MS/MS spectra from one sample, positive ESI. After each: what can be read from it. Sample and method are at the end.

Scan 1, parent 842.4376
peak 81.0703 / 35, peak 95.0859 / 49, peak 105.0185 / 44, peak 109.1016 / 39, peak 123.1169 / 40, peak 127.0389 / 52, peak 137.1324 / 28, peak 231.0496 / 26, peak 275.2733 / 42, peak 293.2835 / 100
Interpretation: By mass alone: 137.1324 C10H17+, 123.1169 C9H15+, 109.1016 C8H13+, 105.0185 C3H5O4+, 95.0859 C7H11+, 81.0703 C6H9+. No formula scored well. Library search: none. Retention 363 s.

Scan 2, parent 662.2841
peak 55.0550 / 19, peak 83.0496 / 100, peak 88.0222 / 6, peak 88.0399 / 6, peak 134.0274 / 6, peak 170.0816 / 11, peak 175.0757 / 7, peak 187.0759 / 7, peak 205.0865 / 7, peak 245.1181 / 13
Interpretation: By mass alone: 170.0816 C8H12NO3+, 88.0399 C3H6NO2+, 83.0496 C5H7O+, 55.0550 C4H7+. No formula scored well. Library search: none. Retention 336 s.

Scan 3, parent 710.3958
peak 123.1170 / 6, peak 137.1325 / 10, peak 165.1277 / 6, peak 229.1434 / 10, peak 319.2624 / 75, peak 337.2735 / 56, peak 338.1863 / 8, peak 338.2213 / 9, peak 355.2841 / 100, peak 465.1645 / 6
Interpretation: Best ion formula, uncertain: C33H60NO15+. Estimated probability 0.55. Retention 367 s.
Annotated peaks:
123.1170 = C9H15+
137.1325 = C10H17+
165.1277 = C11H17O+
229.1434 = C12H21O4+
319.2624 = C21H35O2+
337.2735 = C21H37O3+
355.2841 = C21H39O4+

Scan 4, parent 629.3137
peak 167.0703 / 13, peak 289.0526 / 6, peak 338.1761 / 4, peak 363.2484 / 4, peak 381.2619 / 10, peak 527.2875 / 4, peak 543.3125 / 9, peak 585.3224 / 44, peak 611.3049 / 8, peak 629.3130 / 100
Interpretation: Precursor loses H2O to 611.3049, CO2 to 585.3224, C3H2O3 to 543.3125. No formula scored well. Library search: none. Retention 337 s.

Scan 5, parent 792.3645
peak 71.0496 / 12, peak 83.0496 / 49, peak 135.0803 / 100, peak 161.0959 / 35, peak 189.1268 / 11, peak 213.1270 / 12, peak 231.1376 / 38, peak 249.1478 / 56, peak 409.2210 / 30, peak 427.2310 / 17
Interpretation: Best ion formula, uncertain: C36H58NO18+. Estimated probability 0.56. Retention 363 s.
Annotated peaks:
71.0496 = C4H7O+
83.0496 = C5H7O+
135.0803 = C9H11O+
161.0959 = C11H13O+
189.1268 = C13H17O+
213.1270 = C15H17O+
231.1376 = C15H19O2+
249.1478 = C15H21O3+
409.2210 = C22H33O7+
427.2310 = C22H35O8+

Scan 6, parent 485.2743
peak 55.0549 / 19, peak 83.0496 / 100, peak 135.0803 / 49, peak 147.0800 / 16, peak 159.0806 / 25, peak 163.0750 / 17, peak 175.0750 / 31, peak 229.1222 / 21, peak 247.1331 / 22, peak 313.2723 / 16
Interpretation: Best ion formula, uncertain: C25H41O9+. Estimated probability 0.65. Retention 367 s.
Annotated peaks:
55.0549 = C4H7+
83.0496 = C5H7O+
135.0803 = C9H11O+
147.0800 = C10H11O+
159.0806 = C11H11O+
163.0750 = C10H11O2+
175.0750 = C11H11O2+
229.1222 = C15H17O2+
247.1331 = C15H19O3+

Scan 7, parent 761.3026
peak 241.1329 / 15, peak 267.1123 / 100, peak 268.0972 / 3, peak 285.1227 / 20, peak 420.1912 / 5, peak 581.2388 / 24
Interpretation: C39H45N4O12+; most likely C39H44N4O12 as [M+H]+. No structure assigned. Class: Tetrapyrroles and derivatives. Estimated probability 0.80. Retention 365 s.
Annotated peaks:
241.1329 = C15H17N2O+
267.1123 = C16H15N2O2+
285.1227 = C16H17N2O3+
420.1912 = C24H26N3O4+

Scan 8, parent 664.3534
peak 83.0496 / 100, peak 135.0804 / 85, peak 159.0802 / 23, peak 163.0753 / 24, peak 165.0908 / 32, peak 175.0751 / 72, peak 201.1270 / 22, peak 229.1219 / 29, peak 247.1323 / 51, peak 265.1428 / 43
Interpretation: Best ion formula, uncertain: C31H54NO14+. Estimated probability 0.52. Retention 367 s.
Annotated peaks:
83.0496 = C5H7O+
135.0804 = C9H11O+
159.0802 = C11H11O+
163.0753 = C10H11O2+
165.0908 = C10H13O2+
175.0751 = C11H11O2+
201.1270 = C14H17O+
229.1219 = C15H17O2+
247.1323 = C15H19O3+
265.1428 = C15H21O4+

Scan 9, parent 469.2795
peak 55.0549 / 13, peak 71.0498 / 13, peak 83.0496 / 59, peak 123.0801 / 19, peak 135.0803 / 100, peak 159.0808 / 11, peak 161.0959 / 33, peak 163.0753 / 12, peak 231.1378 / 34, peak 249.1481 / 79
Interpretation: Best ion formula, uncertain: C25H41O8+. Estimated probability 0.65. Retention 343 s.
Annotated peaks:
55.0549 = C4H7+
71.0498 = C4H7O+
83.0496 = C5H7O+
123.0801 = C8H11O+
135.0803 = C9H11O+
159.0808 = C11H11O+
161.0959 = C11H13O+
163.0753 = C10H11O2+
231.1378 = C15H19O2+
249.1481 = C15H21O3+

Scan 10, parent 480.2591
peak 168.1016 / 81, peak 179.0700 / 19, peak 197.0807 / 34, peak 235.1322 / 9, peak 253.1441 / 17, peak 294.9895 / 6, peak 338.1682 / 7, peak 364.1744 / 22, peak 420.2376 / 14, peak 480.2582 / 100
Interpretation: Best ion formula, uncertain: C25H38NO8+. Estimated probability 0.65. Retention 345 s.
Annotated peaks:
168.1016 = C9H14NO2+
179.0700 = C10H11O3+
197.0807 = C10H13O4+
235.1322 = C14H19O3+
253.1441 = C14H21O4+
364.1744 = C19H26NO6+ (C6H12O2 lost)
420.2376 = C23H34NO6+ (C2H4O2 lost)
480.2582 = C25H38NO8+ (precursor)

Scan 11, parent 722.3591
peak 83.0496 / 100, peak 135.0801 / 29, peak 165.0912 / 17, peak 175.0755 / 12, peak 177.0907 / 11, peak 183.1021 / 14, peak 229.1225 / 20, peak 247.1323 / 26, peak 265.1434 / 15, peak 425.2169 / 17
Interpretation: Best ion formula, uncertain: C33H56NO16+. Estimated probability 0.68. Retention 334 s.
Annotated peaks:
83.0496 = C5H7O+
135.0801 = C9H11O+
165.0912 = C10H13O2+
175.0755 = C11H11O2+
177.0907 = C11H13O2+
183.1021 = C10H15O3+
229.1225 = C15H17O2+
247.1323 = C15H19O3+
265.1434 = C15H21O4+
425.2169 = C22H33O8+

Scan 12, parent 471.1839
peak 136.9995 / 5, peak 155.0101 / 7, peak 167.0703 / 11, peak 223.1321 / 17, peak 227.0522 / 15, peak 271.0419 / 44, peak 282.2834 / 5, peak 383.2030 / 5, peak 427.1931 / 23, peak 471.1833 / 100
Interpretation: Best ion formula, uncertain: C20H32NaO11+. Estimated probability 0.70. Retention 356 s.
Annotated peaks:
167.0703 = C9H11O3+
223.1321 = C13H19O3+
227.0522 = C8H12NaO6+
271.0419 = C9H12NaO8+
383.2030 = C18H32NaO7+ (C2O4 lost)
427.1931 = C19H32NaO9+ (CO2 lost)
471.1833 = C20H32NaO11+ (precursor)

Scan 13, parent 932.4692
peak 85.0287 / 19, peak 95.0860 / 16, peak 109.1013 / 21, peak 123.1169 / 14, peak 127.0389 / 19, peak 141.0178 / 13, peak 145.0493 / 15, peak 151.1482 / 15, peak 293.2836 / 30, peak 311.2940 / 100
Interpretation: By mass alone: 151.1482 C11H19+, 123.1169 C9H15+, 109.1013 C8H13+, 95.0860 C7H11+, 85.0287 C4H5O2+. No formula scored well. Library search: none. Retention 336 s.

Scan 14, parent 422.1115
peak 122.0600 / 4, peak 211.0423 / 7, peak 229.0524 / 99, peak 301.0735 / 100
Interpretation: Formula candidates: C18H21N3O7P+, score 0.56; C16H24NO10S+, score 0.29; C20H25ClN3OS2+, score 0.09. If right, neutral C18H20N3O7P, [M+H]+. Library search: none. Retention 352 s.

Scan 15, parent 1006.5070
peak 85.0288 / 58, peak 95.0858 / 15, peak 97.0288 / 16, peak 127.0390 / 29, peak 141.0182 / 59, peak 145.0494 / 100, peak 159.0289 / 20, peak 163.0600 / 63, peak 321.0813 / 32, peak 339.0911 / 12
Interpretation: By mass alone: 97.0288 C5H5O2+, 95.0858 C7H11+, 85.0288 C4H5O2+. No formula scored well. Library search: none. Retention 351 s.

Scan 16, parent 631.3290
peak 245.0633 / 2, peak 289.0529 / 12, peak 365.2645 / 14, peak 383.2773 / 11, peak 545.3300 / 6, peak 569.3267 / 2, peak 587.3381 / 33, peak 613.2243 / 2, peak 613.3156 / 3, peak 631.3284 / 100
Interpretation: C29H52NaO13+; most likely C29H52O13 as [M+Na]+. No structure assigned. Estimated probability 0.73. Retention 320 s.
Annotated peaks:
245.0633 = C8H14NaO7+
289.0529 = C9H14NaO9+
383.2773 = C20H40NaO5+
545.3300 = C26H50NaO10+ (C3H2O3 lost)
587.3381 = C28H52NaO11+ (CO2 lost)
631.3284 = C29H52NaO13+ (precursor)

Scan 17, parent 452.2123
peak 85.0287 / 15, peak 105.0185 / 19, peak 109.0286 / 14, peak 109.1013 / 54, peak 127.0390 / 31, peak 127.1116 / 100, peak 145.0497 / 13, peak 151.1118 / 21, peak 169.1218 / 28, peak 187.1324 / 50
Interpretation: C19H34NO11+; most likely C19H30O11 as [M+NH4]+. No structure assigned. Estimated probability 0.77. Retention 329 s.
Annotated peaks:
85.0287 = C4H5O2+
105.0185 = C3H5O4+
109.0286 = C6H5O2+
109.1013 = C8H13+
127.0390 = C6H7O3+
127.1116 = C8H15O+
145.0497 = C6H9O4+
151.1118 = C10H15O+
169.1218 = C10H17O2+
187.1324 = C10H19O3+

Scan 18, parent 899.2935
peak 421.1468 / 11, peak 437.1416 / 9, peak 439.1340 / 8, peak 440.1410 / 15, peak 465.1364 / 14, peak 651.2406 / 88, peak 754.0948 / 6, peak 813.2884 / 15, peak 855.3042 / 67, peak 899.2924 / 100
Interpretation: Best ion formula, uncertain: C42H52NaO20+. Estimated probability 0.70. Retention 333 s.
Annotated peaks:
421.1468 = C19H26NaO9+
437.1416 = C19H26NaO10+
439.1340 = C31H19O3+
465.1364 = C20H26NaO11+
651.2406 = C33H40NaO12+
855.3042 = C41H52NaO18+ (CO2 lost)
899.2924 = C42H52NaO20+ (precursor)

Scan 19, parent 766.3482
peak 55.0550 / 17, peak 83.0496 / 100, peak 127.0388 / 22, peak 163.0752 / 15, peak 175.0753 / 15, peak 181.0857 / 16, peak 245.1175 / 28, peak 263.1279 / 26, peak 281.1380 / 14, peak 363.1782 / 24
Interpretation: By mass alone: 83.0496 C5H7O+, 55.0550 C4H7+. No formula scored well. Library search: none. Retention 362 s.

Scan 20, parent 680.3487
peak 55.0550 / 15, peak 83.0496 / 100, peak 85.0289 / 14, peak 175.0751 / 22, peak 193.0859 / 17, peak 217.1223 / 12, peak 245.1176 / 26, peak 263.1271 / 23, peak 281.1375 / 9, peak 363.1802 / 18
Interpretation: Best ion formula, uncertain: C31H54NO15+. Estimated probability 0.54. Retention 347 s.
Annotated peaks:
55.0550 = C4H7+
83.0496 = C5H7O+
85.0289 = C4H5O2+
175.0751 = C11H11O2+
193.0859 = C11H13O3+
217.1223 = C14H17O2+
245.1176 = C15H17O3+
263.1271 = C15H19O4+
281.1375 = C15H21O5+
363.1802 = C20H27O6+

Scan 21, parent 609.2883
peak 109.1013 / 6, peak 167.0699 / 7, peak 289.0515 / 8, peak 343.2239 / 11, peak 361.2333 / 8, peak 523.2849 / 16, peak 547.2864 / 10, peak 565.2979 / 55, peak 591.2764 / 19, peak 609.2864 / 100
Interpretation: C29H46NaO12+; most likely C29H46O12 as [M+Na]+. No structure assigned. Estimated probability 0.86. Retention 336 s.
Annotated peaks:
109.1013 = C8H13+
167.0699 = C9H11O3+
343.2239 = C20H32NaO3+
547.2864 = C28H44NaO9+ (CH2O3 lost)
565.2979 = C28H46NaO10+ (CO2 lost)
591.2764 = C29H44NaO11+ (H2O lost)
609.2864 = C29H46NaO12+ (precursor)

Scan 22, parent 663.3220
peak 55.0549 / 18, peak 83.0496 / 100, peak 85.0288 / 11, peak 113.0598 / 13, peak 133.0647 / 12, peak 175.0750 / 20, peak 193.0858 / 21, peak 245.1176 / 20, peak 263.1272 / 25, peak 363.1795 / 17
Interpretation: C31H51O15+; most likely C31H50O15 as [M+H]+. No structure assigned. Estimated probability 0.84. Retention 347 s.
Annotated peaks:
55.0549 = C4H7+
83.0496 = C5H7O+
85.0288 = C4H5O2+
113.0598 = C6H9O2+
133.0647 = C9H9O+
175.0750 = C11H11O2+
193.0858 = C11H13O3+
245.1176 = C15H17O3+
263.1272 = C15H19O4+
363.1795 = C20H27O6+

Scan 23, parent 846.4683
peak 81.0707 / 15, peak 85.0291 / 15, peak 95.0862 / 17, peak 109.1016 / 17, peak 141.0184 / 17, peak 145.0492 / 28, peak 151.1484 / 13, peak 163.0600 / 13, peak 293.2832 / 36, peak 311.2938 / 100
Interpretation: By mass alone: 151.1484 C11H19+, 109.1016 C8H13+, 95.0862 C7H11+, 85.0291 C4H5O2+, 81.0707 C6H9+. No formula scored well. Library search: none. Retention 326 s.

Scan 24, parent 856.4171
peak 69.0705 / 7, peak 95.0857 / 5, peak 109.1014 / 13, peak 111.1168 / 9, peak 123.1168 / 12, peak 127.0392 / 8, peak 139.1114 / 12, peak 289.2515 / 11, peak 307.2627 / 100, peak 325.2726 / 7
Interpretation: By mass alone: 127.0392 C6H7O3+, 123.1168 C9H15+, 111.1168 C8H15+, 109.1014 C8H13+, 95.0857 C7H11+, 69.0705 C5H9+. No formula scored well. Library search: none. Retention 337 s.

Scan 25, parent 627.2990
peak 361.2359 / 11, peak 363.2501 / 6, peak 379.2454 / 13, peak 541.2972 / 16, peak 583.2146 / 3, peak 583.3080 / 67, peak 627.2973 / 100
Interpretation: C29H48NaO13+; most likely C29H48O13 as [M+Na]+. No structure assigned. Estimated probability 0.84. Retention 352 s.
Annotated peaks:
363.2501 = C20H36NaO4+
379.2454 = C20H36NaO5+
541.2972 = C26H46NaO10+ (C3H2O3 lost)
583.3080 = C28H48NaO11+ (CO2 lost)
627.2973 = C29H48NaO13+ (precursor)

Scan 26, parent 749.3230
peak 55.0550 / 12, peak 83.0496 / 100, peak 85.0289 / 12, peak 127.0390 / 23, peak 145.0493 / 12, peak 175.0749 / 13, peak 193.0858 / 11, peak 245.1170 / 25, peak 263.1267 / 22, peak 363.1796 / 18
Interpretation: Formula candidates: C34H53O18+, score 0.90. If right, neutral C34H52O18, [M+H]+. If C34H53O18+: fragment formulas: 363.1796 C20H27O6+, 263.1267 C15H19O4+, 245.1170 C15H17O3+, 193.0858 C11H13O3+, 175.0749 C11H11O2+, 145.0493 C6H9O4+, 127.0390 C6H7O3+, 85.0289 C4H5O2+, 83.0496 C5H7O+, 55.0550 C4H7+. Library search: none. Retention 362 s.

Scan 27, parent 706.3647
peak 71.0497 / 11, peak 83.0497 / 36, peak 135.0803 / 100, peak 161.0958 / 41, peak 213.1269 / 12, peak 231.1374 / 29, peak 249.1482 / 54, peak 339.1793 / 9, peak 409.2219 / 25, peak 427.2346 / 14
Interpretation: Tentatively the lipid MGDG 24:5;O5 (C33H52O15, [M+NH4]+). A better scan would help confirm this. Estimated probability 0.57. Retention 360 s.
Annotated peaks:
71.0497 = C4H7O+
83.0497 = C5H7O+
135.0803 = C9H11O+
161.0958 = C11H13O+
213.1269 = C15H17O+
231.1374 = C15H19O2+
249.1482 = C15H21O3+
339.1793 = C18H27O6+
409.2219 = C22H33O7+
427.2346 = C22H35O8+

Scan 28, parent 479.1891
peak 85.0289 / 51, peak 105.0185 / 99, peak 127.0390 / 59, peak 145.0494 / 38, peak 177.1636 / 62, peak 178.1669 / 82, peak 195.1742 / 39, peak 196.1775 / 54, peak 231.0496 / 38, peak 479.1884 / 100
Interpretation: Best ion formula, uncertain: C22H32NaO10+. Estimated probability 0.81. Retention 318 s.
Annotated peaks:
85.0289 = C4H5O2+
105.0185 = C3H5O4+
127.0390 = C6H7O3+
145.0494 = C6H9O4+
177.1636 = C13H21+
195.1742 = C13H23O+
231.0496 = C9H11O7+
479.1884 = C22H32NaO10+ (precursor)

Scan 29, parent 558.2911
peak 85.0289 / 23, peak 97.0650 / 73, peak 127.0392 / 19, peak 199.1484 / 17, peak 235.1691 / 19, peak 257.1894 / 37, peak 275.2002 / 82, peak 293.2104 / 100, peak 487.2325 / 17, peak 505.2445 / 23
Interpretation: Formula candidates: C27H44NO11+, score 0.71. If right, neutral C27H40O11, [M+NH4]+. If C27H44NO11+: main product ions: 505.2445 C27H37O9+, 487.2325 C27H35O8+, 293.2104 C18H29O3+, 275.2002 C18H27O2+, 257.1894 C18H25O+, 235.1691 C15H23O2+, 199.1484 C15H19+, 127.0392 C6H7O3+, 97.0650 C6H9O+, 85.0289 C4H5O2+. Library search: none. Retention 349 s.

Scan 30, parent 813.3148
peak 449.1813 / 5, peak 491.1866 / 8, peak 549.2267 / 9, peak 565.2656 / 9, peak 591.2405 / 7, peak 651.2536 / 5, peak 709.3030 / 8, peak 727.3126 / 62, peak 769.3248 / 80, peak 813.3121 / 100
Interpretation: C36H54NaO19+; most likely C36H54O19 as [M+Na]+. No structure assigned. This ion alone may not settle the call. Estimated probability 0.89. Retention 346 s.
Annotated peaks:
449.1813 = C23H29O9+
565.2656 = C29H41O11+
591.2405 = C28H40NaO12+
709.3030 = C33H50NaO15+ (C3H4O4 lost)
727.3126 = C33H52NaO16+ (C3H2O3 lost)
769.3248 = C35H54NaO17+ (CO2 lost)
813.3121 = C36H54NaO19+ (precursor)

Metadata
Organism: Senecio
Acquired on: Orbitrap Fusion
Study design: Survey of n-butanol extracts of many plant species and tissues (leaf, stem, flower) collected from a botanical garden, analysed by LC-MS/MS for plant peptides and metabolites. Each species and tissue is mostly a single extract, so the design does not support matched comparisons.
Material: leaf
Setting: botanical garden, adult live plants
Dataset: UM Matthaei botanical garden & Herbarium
Keywords: Plant peptides
Repository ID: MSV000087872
